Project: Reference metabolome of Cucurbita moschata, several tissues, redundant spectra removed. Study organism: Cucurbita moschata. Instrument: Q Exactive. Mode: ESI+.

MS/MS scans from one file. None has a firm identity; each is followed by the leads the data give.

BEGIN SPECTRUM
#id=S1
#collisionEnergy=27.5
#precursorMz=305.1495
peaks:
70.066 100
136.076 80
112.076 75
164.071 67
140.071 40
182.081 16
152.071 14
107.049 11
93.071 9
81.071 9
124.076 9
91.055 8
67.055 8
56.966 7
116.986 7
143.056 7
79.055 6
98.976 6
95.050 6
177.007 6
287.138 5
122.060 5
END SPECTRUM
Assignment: Tentative composition C16H21N2O4+. (p = 0.77).
Fragment ions: 67.055 C5H7+; 70.066 C4H8N+; 79.055 C6H7+; 81.071 C6H9+; 91.055 C7H7+; 93.071 C7H9+; 95.050 C6H7O+; 107.049 C7H7O+; 112.076 C6H10NO+; 122.060 C7H8NO+; 124.076 C7H10NO+; 136.076 C8H10NO+; 140.071 C7H10NO2+; 152.071 C8H10NO2+; 164.071 C9H10NO2+; 182.081 C9H12NO3+

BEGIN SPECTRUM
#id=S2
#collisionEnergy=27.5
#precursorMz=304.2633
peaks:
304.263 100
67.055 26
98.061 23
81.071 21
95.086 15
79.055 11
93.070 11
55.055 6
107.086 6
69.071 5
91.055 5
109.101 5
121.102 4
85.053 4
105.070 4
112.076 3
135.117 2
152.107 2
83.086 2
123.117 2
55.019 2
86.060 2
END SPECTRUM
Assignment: Tentative composition C20H34NO+. (p = 0.59).
Fragment ions: 55.019 C3H3O+; 55.055 C4H7+; 67.055 C5H7+; 69.071 C5H9+; 79.055 C6H7+; 81.071 C6H9+; 83.086 C6H11+; 86.060 C4H8NO+; 91.055 C7H7+; 93.070 C7H9+; 95.086 C7H11+; 98.061 C5H8NO+; 105.070 C8H9+; 107.086 C8H11+; 109.101 C8H13+; 112.076 C6H10NO+; 121.102 C9H13+; 123.117 C9H15+; 135.117 C10H15+; 152.107 C9H14NO+; 304.263 C20H34NO+ (precursor)
Ranked candidates for C20H33NO [M+H]+: CCC=CCC=CCC=CCCCCCCCC1=NCCO1 (in silico) 0.12; not listed 0.88

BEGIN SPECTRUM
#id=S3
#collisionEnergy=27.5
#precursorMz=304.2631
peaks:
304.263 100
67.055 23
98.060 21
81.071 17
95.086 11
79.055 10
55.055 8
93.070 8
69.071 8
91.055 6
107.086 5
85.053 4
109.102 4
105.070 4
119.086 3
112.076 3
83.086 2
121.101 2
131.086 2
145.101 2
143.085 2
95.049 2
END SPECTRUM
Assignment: Tentative composition C20H34NO+. (p = 0.59).
Fragment ions: 55.055 C4H7+; 67.055 C5H7+; 69.071 C5H9+; 79.055 C6H7+; 81.071 C6H9+; 83.086 C6H11+; 91.055 C7H7+; 93.070 C7H9+; 95.049 C6H7O+; 95.086 C7H11+; 98.060 C5H8NO+; 105.070 C8H9+; 107.086 C8H11+; 109.102 C8H13+; 112.076 C6H10NO+; 119.086 C9H11+; 121.101 C9H13+; 131.086 C10H11+; 143.085 C11H11+; 145.101 C11H13+; 304.263 C20H34NO+ (precursor)
Ranked candidates for C20H33NO [M+H]+: CCC=CCC=CCC=CCCCCCCCC1=NCCO1 (in silico) 0.12; not listed 0.88

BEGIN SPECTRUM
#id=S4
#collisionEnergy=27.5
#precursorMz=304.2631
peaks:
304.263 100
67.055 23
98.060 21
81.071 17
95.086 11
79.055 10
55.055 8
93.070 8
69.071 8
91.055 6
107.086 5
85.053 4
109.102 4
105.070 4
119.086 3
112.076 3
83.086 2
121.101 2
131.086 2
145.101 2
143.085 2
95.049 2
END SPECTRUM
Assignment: Tentative composition C20H34NO+. (p = 0.59).
Fragment ions: 55.055 C4H7+; 67.055 C5H7+; 69.071 C5H9+; 79.055 C6H7+; 81.071 C6H9+; 83.086 C6H11+; 91.055 C7H7+; 93.070 C7H9+; 95.049 C6H7O+; 95.086 C7H11+; 98.060 C5H8NO+; 105.070 C8H9+; 107.086 C8H11+; 109.102 C8H13+; 112.076 C6H10NO+; 119.086 C9H11+; 121.101 C9H13+; 131.086 C10H11+; 143.085 C11H11+; 145.101 C11H13+; 304.263 C20H34NO+ (precursor)
Ranked candidates for C20H33NO [M+H]+: CCC=CCC=CCC=CCCCCCCCC1=NCCO1 (in silico) 0.12; not listed 0.88

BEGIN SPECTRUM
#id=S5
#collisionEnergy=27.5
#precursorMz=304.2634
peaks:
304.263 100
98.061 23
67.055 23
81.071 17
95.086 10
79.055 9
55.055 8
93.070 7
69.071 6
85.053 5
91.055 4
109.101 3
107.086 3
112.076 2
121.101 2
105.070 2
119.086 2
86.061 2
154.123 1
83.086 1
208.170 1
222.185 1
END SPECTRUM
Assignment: Tentative composition C20H34NO+. (p = 0.59).
Fragment ions: 55.055 C4H7+; 67.055 C5H7+; 69.071 C5H9+; 79.055 C6H7+; 81.071 C6H9+; 83.086 C6H11+; 86.061 C4H8NO+; 91.055 C7H7+; 93.070 C7H9+; 95.086 C7H11+; 98.061 C5H8NO+; 105.070 C8H9+; 107.086 C8H11+; 109.101 C8H13+; 112.076 C6H10NO+; 119.086 C9H11+; 121.101 C9H13+; 154.123 C9H16NO+; 208.170 C13H22NO+ loss of C7H12; 304.263 C20H34NO+ (precursor)
Ranked candidates for C20H33NO [M+H]+: CCC=CCC=CCC=CCCCCCCCC1=NCCO1 (in silico) 0.12; not listed 0.88

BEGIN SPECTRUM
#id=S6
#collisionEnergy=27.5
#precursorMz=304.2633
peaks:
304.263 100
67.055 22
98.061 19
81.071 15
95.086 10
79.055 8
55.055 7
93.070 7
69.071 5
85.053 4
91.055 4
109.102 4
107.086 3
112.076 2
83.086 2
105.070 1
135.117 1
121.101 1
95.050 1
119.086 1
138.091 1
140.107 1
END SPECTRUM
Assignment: Tentative composition C20H34NO+. (p = 0.59).
Fragment ions: 55.055 C4H7+; 67.055 C5H7+; 69.071 C5H9+; 79.055 C6H7+; 81.071 C6H9+; 83.086 C6H11+; 91.055 C7H7+; 93.070 C7H9+; 95.050 C6H7O+; 95.086 C7H11+; 98.061 C5H8NO+; 105.070 C8H9+; 107.086 C8H11+; 109.102 C8H13+; 112.076 C6H10NO+; 119.086 C9H11+; 121.101 C9H13+; 135.117 C10H15+; 138.091 C8H12NO+; 140.107 C8H14NO+; 304.263 C20H34NO+ (precursor)
Ranked candidates for C20H33NO [M+H]+: CCC=CCC=CCC=CCCCCCCCC1=NCCO1 (in silico) 0.12; not listed 0.88

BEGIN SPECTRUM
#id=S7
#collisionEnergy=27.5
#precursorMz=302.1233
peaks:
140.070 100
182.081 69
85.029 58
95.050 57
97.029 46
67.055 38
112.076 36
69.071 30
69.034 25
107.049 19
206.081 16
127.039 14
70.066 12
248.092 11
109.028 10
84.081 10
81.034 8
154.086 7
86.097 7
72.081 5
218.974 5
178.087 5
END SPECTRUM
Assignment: Ion C13H20NO7+, likely [M+H]+ of C13H19NO7; structure open. (p = 0.85).
Fragment ions: 67.055 C5H7+; 69.034 C4H5O+; 69.071 C5H9+; 70.066 C4H8N+; 72.081 C4H10N+; 81.034 C5H5O+; 84.081 C5H10N+; 85.029 C4H5O2+; 86.097 C5H12N+; 95.050 C6H7O+; 97.029 C5H5O2+; 107.049 C7H7O+; 109.028 C6H5O2+; 112.076 C6H10NO+; 127.039 C6H7O3+; 140.070 C7H10NO2+; 154.086 C8H12NO2+; 178.087 C10H12NO2+; 182.081 C9H12NO3+; 206.081 C11H12NO3+ loss of C2H8O4; 248.092 C13H14NO4+ loss of 3 H2O
Ranked candidates for C13H19NO7 [M+H]+: CCC1=C(C)C(=O)N(C2OC(CO)C(O)C(O)C2O)C1=O 0.39; not listed 0.61

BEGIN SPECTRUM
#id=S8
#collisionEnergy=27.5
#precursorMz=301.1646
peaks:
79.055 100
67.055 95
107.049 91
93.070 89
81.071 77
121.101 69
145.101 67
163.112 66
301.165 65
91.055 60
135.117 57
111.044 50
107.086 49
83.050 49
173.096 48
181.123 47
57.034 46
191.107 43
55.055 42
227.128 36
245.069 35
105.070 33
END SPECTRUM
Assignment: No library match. No formula scored well. Precursor loses C6H12O6 to 121.101. Fragments with one fitting formula: 163.112 C11H15O+, 135.117 C10H15+, 121.101 C9H13+, 111.044 C6H7O2+, 107.086 C8H11+, 107.049 C7H7O+, 105.070 C8H9+, 93.070 C7H9+, 91.055 C7H7+, 83.050 C5H7O+, 81.071 C6H9+, 79.055 C6H7+.

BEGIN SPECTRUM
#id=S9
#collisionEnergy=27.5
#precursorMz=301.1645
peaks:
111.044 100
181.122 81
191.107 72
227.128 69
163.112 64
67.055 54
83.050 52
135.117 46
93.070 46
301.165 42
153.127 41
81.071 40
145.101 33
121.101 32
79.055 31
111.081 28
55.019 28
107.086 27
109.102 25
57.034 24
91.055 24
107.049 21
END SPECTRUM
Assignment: Tentative composition C15H25O6+. (p = 0.88).
Fragment ions: 55.019 C3H3O+; 57.034 C3H5O+; 67.055 C5H7+; 79.055 C6H7+; 81.071 C6H9+; 83.050 C5H7O+; 91.055 C7H7+; 93.070 C7H9+; 107.049 C7H7O+; 107.086 C8H11+; 109.102 C8H13+; 111.044 C6H7O2+; 111.081 C7H11O+; 121.101 C9H13+; 135.117 C10H15+; 145.101 C11H13+; 153.127 C10H17O+; 163.112 C11H15O+; 181.122 C11H17O2+; 191.107 C12H15O2+; 227.128 C12H19O4+ loss of C3H6O2; 301.165 C15H25O6+ (precursor)

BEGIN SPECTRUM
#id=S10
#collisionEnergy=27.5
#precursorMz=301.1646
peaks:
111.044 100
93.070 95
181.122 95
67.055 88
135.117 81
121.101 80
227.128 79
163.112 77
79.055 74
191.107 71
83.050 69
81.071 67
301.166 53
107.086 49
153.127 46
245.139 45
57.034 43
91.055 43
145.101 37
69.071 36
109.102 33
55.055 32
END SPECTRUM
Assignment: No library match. No formula scored well. Precursor loses C6H12O6 to 121.101. Fragments with one fitting formula: 163.112 C11H15O+, 153.127 C10H17O+, 135.117 C10H15+, 121.101 C9H13+, 111.044 C6H7O2+, 109.102 C8H13+, 107.086 C8H11+, 93.070 C7H9+, 91.055 C7H7+, 83.050 C5H7O+, 81.071 C6H9+, 79.055 C6H7+.

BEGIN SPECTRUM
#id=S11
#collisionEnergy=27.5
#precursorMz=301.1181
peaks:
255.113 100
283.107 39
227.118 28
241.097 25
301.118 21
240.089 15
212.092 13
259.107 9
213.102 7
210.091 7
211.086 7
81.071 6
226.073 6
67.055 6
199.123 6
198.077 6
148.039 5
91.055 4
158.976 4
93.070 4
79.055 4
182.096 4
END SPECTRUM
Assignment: Ion C16H17N2O4+, likely [M+H]+ of C16H16N2O4; structure open. (p = 0.88).
Fragment ions: 67.055 C5H7+; 79.055 C6H7+; 81.071 C6H9+; 91.055 C7H7+; 93.070 C7H9+; 148.039 C8H6NO2+; 198.077 C9H12NO4+; 199.123 C13H15N2+; 210.091 C14H12NO+ loss of C2H5NO3; 212.092 C10H14NO4+ loss of C6H3N; 213.102 C13H13N2O+ loss of C3H4O3; 227.118 C14H15N2O+ loss of C2H2O3; 241.097 C14H13N2O2+ loss of C2H4O2; 255.113 C15H15N2O2+ loss of CH2O2; 301.118 C16H17N2O4+ (precursor)

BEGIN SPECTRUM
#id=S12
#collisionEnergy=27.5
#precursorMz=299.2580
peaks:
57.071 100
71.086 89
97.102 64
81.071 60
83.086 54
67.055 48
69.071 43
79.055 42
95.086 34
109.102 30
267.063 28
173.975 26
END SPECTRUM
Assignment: Likely the lipid MG 15:0 (C18H36O4, [M+H-H2O]+). (p = 0.77).
Fragment ions: 57.071 C4H9+; 67.055 C5H7+; 69.071 C5H9+; 71.086 C5H11+; 79.055 C6H7+; 81.071 C6H9+; 83.086 C6H11+; 95.086 C7H11+; 97.102 C7H13+; 109.102 C8H13+

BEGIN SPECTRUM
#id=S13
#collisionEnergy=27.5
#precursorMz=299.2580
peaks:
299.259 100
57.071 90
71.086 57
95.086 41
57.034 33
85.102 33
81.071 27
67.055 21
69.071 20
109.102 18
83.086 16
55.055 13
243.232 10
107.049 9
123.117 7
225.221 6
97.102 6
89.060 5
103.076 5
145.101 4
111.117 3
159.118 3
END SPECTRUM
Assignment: Tentatively the lipid MG 15:0 (C18H36O4, [M+H-H2O]+). (p = 0.52).
Fragment ions: 55.055 C4H7+; 57.034 C3H5O+; 57.071 C4H9+; 67.055 C5H7+; 69.071 C5H9+; 71.086 C5H11+; 81.071 C6H9+; 83.086 C6H11+; 85.102 C6H13+; 95.086 C7H11+; 97.102 C7H13+; 103.076 C5H11O2+; 107.049 C7H7O+; 109.102 C8H13+; 123.117 C9H15+; 145.101 C11H13+; 225.221 C15H29O+ loss of C3H6O2; 243.232 C15H31O2+ loss of C3H4O; 299.259 C18H35O3+ (precursor)

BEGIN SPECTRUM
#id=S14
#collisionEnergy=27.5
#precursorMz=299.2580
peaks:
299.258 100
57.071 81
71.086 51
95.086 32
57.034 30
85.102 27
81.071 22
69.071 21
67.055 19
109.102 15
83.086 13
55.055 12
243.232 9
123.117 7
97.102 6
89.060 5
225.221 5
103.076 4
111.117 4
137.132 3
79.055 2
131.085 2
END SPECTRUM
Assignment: Tentatively the lipid MG 15:0 (C18H36O4, [M+H-H2O]+). (p = 0.52).
Fragment ions: 55.055 C4H7+; 57.034 C3H5O+; 57.071 C4H9+; 67.055 C5H7+; 69.071 C5H9+; 71.086 C5H11+; 81.071 C6H9+; 83.086 C6H11+; 85.102 C6H13+; 95.086 C7H11+; 97.102 C7H13+; 103.076 C5H11O2+; 109.102 C8H13+; 111.117 C8H15+; 123.117 C9H15+; 225.221 C15H29O+ loss of C3H6O2; 243.232 C15H31O2+ loss of C3H4O; 299.258 C18H35O3+ (precursor)

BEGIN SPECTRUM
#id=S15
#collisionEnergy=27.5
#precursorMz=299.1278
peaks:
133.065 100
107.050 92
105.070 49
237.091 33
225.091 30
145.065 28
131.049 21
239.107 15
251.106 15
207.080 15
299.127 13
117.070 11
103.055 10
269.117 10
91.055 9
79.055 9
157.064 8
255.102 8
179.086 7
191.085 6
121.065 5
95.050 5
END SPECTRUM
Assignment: Tentatively Enterolactone, O=C1OCC(Cc2cccc(O)c2)C1Cc1cccc(O)c1 (C18H18O4, [M+H]+). (p = 0.62).
Fragment ions: 79.055 C6H7+; 91.055 C7H7+; 95.050 C6H7O+; 103.055 C8H7+; 105.070 C8H9+; 107.050 C7H7O+; 117.070 C9H9+; 121.065 C8H9O+; 131.049 C9H7O+; 133.065 C9H9O+; 145.065 C10H9O+; 157.064 C11H9O+; 179.086 C14H11+; 191.085 C15H11+; 207.080 C15H11O+ loss of C3H8O3; 225.091 C15H13O2+ loss of C3H6O2; 237.091 C16H13O2+ loss of C2H6O2; 239.107 C16H15O2+ loss of C2H4O2; 255.102 C16H15O3+ loss of C2H4O; 269.117 C17H17O3+ loss of CH2O; 299.127 C18H19O4+ (precursor)
Ranked candidates for C18H18O4 [M+H]+: Enterolactone, O=C1OCC(Cc2cccc(O)c2)C1Cc1cccc(O)c1 0.62; 4,5-bis[(3-hydroxyphenyl)methyl]oxolan-3-one, O=C1COC(Cc2cccc(O)c2)C1Cc1cccc(O)c1 0.21; 4,4-bis[(3-hydroxyphenyl)methyl]oxolan-2-one, O=C1CC(Cc2cccc(O)c2)(Cc2cccc(O)c2)CO1 0.06; not listed 0.11

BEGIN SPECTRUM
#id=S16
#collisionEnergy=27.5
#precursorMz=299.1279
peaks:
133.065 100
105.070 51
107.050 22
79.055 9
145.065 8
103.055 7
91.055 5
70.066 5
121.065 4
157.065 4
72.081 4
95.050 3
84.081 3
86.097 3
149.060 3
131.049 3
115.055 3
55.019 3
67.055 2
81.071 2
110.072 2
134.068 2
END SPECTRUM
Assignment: Tentatively Enterolactone, O=C1OCC(Cc2cccc(O)c2)C1Cc1cccc(O)c1 (C18H18O4, [M+H]+). (p = 0.64).
Fragment ions: 79.055 C6H7+; 91.055 C7H7+; 103.055 C8H7+; 105.070 C8H9+; 107.050 C7H7O+; 121.065 C8H9O+; 133.065 C9H9O+; 145.065 C10H9O+
Ranked candidates for C18H18O4 [M+H]+: Enterolactone, O=C1OCC(Cc2cccc(O)c2)C1Cc1cccc(O)c1 0.64; 4,5-bis[(3-hydroxyphenyl)methyl]oxolan-3-one, O=C1COC(Cc2cccc(O)c2)C1Cc1cccc(O)c1 0.21; 4,4-bis[(3-hydroxyphenyl)methyl]oxolan-2-one, O=C1CC(Cc2cccc(O)c2)(Cc2cccc(O)c2)CO1 0.06; not listed 0.09

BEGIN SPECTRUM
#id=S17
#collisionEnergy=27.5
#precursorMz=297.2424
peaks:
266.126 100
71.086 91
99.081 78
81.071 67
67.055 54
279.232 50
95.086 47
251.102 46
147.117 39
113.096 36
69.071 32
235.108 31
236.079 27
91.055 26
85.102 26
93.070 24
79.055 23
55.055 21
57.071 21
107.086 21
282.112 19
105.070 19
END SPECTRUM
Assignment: Composition C18H33O3+; not identified further. (p = 1.00).
Fragment ions: 55.055 C4H7+; 57.071 C4H9+; 67.055 C5H7+; 69.071 C5H9+; 71.086 C5H11+; 79.055 C6H7+; 81.071 C6H9+; 85.102 C6H13+; 91.055 C7H7+; 93.070 C7H9+; 95.086 C7H11+; 99.081 C6H11O+; 105.070 C8H9+; 107.086 C8H11+; 113.096 C7H13O+; 147.117 C11H15+

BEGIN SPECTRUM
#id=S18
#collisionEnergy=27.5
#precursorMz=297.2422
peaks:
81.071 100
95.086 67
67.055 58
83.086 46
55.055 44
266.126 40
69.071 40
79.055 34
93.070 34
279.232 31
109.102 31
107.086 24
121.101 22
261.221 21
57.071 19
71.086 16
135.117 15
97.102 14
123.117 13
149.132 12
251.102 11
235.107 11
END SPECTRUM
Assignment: Tentatively the lipid FA 18:1;O2 (C18H34O4, [M+H-H2O]+). (p = 0.53).
Fragment ions: 55.055 C4H7+; 57.071 C4H9+; 67.055 C5H7+; 69.071 C5H9+; 71.086 C5H11+; 79.055 C6H7+; 81.071 C6H9+; 83.086 C6H11+; 93.070 C7H9+; 95.086 C7H11+; 97.102 C7H13+; 107.086 C8H11+; 109.102 C8H13+; 121.101 C9H13+; 123.117 C9H15+; 135.117 C10H15+; 149.132 C11H17+; 261.221 C18H29O+ loss of 2 H2O; 279.232 C18H31O2+ loss of H2O

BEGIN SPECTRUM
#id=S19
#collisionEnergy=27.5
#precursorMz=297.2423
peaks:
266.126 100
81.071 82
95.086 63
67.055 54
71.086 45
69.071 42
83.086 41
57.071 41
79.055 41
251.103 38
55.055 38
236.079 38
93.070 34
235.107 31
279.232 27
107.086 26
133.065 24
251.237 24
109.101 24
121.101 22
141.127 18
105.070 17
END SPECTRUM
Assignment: Composition C18H33O3+; not identified further. (p = 1.00).
Fragment ions: 55.055 C4H7+; 57.071 C4H9+; 67.055 C5H7+; 69.071 C5H9+; 71.086 C5H11+; 79.055 C6H7+; 81.071 C6H9+; 83.086 C6H11+; 93.070 C7H9+; 95.086 C7H11+; 105.070 C8H9+; 107.086 C8H11+; 109.101 C8H13+; 121.101 C9H13+; 133.065 C9H9O+; 141.127 C9H17O+; 251.237 C17H31O+ loss of CH2O2

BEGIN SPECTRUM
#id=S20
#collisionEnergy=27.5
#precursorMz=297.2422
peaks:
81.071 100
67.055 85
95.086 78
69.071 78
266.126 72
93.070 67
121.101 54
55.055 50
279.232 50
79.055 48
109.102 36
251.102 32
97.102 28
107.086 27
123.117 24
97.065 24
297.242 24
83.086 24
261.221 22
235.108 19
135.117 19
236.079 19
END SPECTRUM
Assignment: Tentatively the lipid FA 18:1;O2 (C18H34O4, [M+H-H2O]+). (p = 0.53).
Fragment ions: 55.055 C4H7+; 67.055 C5H7+; 69.071 C5H9+; 79.055 C6H7+; 81.071 C6H9+; 83.086 C6H11+; 93.070 C7H9+; 95.086 C7H11+; 97.065 C6H9O+; 97.102 C7H13+; 107.086 C8H11+; 109.102 C8H13+; 121.101 C9H13+; 123.117 C9H15+; 135.117 C10H15+; 261.221 C18H29O+ loss of 2 H2O; 279.232 C18H31O2+ loss of H2O; 297.242 C18H33O3+ (precursor)

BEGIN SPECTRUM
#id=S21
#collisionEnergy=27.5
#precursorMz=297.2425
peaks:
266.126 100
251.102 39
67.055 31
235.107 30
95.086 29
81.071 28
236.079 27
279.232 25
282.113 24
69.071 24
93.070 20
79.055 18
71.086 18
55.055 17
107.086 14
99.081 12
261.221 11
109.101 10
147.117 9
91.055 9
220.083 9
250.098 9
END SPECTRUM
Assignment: Composition C18H33O3+; not identified further. (p = 1.00).
Fragment ions: 55.055 C4H7+; 67.055 C5H7+; 69.071 C5H9+; 71.086 C5H11+; 79.055 C6H7+; 81.071 C6H9+; 91.055 C7H7+; 93.070 C7H9+; 95.086 C7H11+; 99.081 C6H11O+; 107.086 C8H11+; 109.101 C8H13+; 147.117 C11H15+; 279.232 C18H31O2+ loss of H2O

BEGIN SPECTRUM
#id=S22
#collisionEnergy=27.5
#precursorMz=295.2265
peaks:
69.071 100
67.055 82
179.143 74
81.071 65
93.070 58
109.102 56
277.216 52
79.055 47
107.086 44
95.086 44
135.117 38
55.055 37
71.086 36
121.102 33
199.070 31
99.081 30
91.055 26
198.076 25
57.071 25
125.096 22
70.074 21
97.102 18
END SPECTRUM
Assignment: Tentatively the lipid FA 18:3;O (C18H30O3, [M+H]+). (p = 0.53).
Fragment ions: 55.055 C4H7+; 57.071 C4H9+; 67.055 C5H7+; 69.071 C5H9+; 71.086 C5H11+; 79.055 C6H7+; 81.071 C6H9+; 91.055 C7H7+; 93.070 C7H9+; 95.086 C7H11+; 97.102 C7H13+; 99.081 C6H11O+; 107.086 C8H11+; 109.102 C8H13+; 121.102 C9H13+; 125.096 C8H13O+; 135.117 C10H15+; 179.143 C12H19O+; 277.216 C18H29O2+ loss of H2O
